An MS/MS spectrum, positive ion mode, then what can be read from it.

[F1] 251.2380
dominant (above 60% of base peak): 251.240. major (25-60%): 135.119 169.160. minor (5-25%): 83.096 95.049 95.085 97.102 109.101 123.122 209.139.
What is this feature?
Tentative composition C17H31O+. It comes off at 5.2 min.

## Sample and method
Sample origin: Homo sapiens
MS platform: maXis
Method: maXis QTOF LC-MS
Treatment: diet with fewer than 10 types of plants
Project: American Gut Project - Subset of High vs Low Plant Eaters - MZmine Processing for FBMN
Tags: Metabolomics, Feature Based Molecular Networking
